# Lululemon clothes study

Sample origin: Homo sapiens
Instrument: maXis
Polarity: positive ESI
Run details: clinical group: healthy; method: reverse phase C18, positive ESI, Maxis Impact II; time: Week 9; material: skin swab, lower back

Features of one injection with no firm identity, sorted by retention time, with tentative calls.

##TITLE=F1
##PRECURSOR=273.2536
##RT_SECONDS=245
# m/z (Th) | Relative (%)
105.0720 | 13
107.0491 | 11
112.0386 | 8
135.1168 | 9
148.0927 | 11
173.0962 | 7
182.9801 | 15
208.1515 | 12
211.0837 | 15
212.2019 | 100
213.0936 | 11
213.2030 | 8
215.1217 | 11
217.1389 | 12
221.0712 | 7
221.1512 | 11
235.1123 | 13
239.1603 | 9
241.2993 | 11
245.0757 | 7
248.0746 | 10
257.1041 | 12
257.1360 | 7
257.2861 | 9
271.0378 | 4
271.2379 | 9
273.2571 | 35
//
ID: Ion formula probably C15H33N2O2+. A better scan would help confirm this.

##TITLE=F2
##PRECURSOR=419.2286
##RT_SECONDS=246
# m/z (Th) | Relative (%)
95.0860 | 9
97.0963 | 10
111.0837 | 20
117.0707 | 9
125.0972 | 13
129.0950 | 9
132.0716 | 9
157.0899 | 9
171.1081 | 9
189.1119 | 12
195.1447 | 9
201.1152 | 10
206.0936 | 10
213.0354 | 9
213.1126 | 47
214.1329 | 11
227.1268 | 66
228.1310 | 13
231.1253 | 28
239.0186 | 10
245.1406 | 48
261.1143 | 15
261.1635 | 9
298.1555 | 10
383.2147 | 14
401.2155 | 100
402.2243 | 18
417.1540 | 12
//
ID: Ion formula probably C20H35O9+.
Fragment ions: 95.0860 = C7H11+; 117.0707 = C9H9+; 125.0972 = C8H13O+; 189.1119 = C9H17O4+; 213.1126 = C11H17O4+; 227.1268 = C12H19O4+ (loss of C8H16O5); 231.1253 = C11H19O5+ (loss of C9H16O4); 245.1406 = C12H21O5+ (loss of C8H14O4); 401.2155 = C20H33O8+ (loss of H2O)

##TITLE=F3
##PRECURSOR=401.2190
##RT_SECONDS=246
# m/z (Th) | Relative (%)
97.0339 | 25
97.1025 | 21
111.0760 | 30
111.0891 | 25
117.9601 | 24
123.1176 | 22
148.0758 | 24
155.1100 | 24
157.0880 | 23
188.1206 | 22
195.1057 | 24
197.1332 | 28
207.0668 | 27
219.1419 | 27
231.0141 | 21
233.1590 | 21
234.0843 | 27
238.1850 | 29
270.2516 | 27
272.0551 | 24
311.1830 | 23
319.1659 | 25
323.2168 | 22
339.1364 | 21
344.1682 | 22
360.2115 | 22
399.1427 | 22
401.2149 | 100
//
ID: Ion formula probably C20H33O8+. Another ion of the same compound would help confirm this. Much of the strong signal is not assigned to this ion.

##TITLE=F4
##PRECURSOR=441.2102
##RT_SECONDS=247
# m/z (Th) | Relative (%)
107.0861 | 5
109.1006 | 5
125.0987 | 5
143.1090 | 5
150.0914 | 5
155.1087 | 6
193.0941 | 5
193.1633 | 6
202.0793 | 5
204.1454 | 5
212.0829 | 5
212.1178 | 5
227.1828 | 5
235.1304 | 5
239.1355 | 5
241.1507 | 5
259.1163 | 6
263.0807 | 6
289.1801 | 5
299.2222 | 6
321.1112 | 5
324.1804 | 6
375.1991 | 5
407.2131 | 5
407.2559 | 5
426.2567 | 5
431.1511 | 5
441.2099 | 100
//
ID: Ion formula probably C20H34NaO9+. Another ion of the same compound would help confirm this.

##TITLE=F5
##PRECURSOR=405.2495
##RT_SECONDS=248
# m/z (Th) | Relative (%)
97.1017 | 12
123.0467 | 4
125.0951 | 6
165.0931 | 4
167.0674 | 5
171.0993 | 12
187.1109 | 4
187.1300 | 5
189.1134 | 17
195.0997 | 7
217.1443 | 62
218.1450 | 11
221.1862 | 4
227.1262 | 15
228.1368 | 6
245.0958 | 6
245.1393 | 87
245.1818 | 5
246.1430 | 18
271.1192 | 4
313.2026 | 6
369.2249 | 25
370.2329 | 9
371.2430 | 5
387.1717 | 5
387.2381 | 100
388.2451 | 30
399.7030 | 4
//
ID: Ion formula probably C20H37O8+.
Fragment ions: 97.1017 = C7H13+; 125.0951 = C8H13O+; 187.1109 = C13H15O+; 189.1134 = C9H17O4+; 195.0997 = C11H15O3+; 217.1443 = C11H21O4+ (loss of C9H16O4); 227.1262 = C12H19O4+ (loss of C8H18O4); 245.1393 = C12H21O5+ (loss of C8H16O3); 313.2026 = C17H29O5+ (loss of C3H8O3); 369.2249 = C20H33O6+ (loss of 2 H2O); 387.2381 = C20H35O7+ (loss of H2O)

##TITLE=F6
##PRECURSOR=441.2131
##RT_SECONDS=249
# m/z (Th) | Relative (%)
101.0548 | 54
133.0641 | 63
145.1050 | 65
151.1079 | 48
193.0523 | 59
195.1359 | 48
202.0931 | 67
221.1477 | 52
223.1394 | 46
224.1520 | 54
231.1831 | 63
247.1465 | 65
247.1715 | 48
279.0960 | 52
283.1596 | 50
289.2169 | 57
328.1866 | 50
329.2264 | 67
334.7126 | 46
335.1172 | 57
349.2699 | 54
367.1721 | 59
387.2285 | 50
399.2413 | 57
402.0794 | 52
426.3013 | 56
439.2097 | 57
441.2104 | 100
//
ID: Ion formula probably C20H34NaO9+. Another ion of the same compound would help confirm this. Much of the strong signal is not assigned to this ion.

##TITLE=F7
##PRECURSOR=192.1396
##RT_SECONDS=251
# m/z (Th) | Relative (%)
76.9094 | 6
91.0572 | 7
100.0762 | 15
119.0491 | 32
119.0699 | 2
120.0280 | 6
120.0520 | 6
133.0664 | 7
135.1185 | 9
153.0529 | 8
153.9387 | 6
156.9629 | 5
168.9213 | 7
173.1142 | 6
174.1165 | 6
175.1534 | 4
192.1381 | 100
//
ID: Likely formula C12H17NO ([M+H]+, ion C12H18NO+).

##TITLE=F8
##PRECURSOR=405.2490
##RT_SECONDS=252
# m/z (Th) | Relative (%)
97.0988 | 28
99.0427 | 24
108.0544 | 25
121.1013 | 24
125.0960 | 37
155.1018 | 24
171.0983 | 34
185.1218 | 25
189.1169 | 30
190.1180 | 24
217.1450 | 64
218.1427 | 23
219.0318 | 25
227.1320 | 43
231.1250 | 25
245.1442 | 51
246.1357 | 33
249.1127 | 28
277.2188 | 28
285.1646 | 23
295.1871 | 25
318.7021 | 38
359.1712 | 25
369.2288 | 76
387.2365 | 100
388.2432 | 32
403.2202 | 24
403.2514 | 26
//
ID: The ion is C20H37O8+. A better scan would help confirm this. Much of the strong signal is not assigned to this ion.

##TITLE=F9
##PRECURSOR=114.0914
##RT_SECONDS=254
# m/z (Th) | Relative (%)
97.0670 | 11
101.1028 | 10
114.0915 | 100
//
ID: Ion formula probably C6H12NO+. A better scan would help confirm this.

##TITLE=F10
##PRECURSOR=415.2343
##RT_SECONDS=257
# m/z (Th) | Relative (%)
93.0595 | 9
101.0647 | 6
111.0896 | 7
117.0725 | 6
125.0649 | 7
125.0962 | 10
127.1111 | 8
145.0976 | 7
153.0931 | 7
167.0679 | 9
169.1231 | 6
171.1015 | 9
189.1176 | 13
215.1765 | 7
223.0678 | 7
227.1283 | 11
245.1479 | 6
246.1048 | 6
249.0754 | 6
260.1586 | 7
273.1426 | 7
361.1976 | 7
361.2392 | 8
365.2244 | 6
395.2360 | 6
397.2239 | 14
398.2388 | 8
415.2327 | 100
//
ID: Ion formula probably C21H35O8+. Another ion of the same compound would help confirm this.

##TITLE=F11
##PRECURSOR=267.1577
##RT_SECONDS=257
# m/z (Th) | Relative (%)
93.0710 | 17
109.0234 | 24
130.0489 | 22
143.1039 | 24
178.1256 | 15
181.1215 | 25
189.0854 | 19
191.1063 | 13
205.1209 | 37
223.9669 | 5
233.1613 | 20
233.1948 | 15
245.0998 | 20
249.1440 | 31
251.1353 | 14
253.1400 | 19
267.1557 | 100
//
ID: Fragments with one fitting formula: 93.0710 C7H9+.

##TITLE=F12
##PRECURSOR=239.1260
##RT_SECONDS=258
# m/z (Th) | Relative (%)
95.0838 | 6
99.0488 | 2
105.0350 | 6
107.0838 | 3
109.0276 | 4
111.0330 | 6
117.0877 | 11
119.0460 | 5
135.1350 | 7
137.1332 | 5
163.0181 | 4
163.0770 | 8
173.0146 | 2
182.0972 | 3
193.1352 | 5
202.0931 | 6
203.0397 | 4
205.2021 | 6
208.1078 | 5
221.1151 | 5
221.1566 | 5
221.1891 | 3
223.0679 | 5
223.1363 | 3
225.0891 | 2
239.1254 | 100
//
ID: Ion formula probably C13H19O4+. A better scan would help confirm this.

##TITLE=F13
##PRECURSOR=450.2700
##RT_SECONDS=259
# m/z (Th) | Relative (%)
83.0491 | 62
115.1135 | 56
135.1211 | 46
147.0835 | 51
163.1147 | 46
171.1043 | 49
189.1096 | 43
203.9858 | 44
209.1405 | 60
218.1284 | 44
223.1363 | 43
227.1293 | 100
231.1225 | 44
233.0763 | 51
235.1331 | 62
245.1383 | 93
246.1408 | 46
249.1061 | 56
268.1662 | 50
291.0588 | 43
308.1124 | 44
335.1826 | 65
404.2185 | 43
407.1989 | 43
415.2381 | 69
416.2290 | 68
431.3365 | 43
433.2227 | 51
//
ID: The ion is C21H40NO9+. Class: Glycerolipids. A better scan would help confirm this.
Fragment ions: 83.0491 = C5H7O+; 115.1135 = C7H15O+; 227.1293 = C12H19O4+; 231.1225 = C11H19O5+; 235.1331 = C14H19O3+; 245.1383 = C12H21O5+; 335.1826 = C19H27O5+ (loss of C2H13NO4); 416.2290 = C20H34NO8+ (loss of CH6O)

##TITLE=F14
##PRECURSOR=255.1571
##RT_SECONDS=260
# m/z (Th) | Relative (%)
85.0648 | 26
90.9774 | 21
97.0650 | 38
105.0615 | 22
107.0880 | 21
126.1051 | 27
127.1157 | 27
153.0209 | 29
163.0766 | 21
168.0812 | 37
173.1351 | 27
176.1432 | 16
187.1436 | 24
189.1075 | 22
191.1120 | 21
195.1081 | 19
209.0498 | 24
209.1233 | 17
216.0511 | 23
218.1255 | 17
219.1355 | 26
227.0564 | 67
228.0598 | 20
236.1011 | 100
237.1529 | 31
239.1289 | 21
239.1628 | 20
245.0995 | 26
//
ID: Ion formula probably C14H23O4+. A better scan would help confirm this. Much of the strong signal is not assigned to this ion.

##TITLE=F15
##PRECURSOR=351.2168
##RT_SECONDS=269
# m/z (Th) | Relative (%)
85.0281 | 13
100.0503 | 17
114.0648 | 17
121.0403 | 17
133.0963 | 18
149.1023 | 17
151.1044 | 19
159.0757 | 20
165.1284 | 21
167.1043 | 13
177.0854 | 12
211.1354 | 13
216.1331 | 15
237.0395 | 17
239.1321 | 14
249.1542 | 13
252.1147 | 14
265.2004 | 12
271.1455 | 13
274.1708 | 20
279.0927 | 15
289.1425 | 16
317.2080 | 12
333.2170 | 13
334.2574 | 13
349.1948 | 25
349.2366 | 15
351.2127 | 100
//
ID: Ion formula probably C20H31O5+. A better scan would help confirm this. Much of the strong signal is not assigned to this ion.

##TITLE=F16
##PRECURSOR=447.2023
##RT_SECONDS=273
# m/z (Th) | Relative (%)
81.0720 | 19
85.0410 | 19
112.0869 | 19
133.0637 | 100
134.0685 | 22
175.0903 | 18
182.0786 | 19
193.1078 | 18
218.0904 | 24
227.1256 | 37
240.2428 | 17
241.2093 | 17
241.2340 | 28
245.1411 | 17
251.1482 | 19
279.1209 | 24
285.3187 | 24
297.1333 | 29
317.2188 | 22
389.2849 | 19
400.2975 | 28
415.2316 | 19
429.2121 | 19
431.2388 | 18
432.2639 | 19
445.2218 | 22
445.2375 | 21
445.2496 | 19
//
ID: Ion formula probably C24H31O8+. A better scan would help confirm this.

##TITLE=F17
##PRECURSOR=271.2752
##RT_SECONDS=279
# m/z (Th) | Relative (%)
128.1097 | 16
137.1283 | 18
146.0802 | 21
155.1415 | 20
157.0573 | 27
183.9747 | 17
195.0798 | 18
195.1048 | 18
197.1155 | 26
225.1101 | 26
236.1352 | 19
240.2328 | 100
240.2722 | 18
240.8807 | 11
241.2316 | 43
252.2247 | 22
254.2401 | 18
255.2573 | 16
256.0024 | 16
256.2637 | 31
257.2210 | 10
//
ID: Neutral losses: CH5N to 240.2328.

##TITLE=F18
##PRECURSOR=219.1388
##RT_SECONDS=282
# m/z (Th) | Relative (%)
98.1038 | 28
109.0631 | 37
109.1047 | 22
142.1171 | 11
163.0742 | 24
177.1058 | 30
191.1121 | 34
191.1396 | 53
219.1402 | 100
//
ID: Ion formula probably C14H19O2+. A better scan would help confirm this.

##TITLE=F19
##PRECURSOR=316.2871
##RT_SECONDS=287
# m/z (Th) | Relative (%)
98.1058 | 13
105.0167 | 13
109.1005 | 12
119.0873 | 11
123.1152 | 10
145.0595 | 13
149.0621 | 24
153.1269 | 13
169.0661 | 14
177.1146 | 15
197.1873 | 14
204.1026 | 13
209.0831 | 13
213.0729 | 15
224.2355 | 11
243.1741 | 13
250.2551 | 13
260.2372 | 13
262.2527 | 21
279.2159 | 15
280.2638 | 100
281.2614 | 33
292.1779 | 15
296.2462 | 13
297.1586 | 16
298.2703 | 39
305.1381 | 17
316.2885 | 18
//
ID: The ion is C18H38NO3+. A better scan would help confirm this. Much of the strong signal is not assigned to this ion.
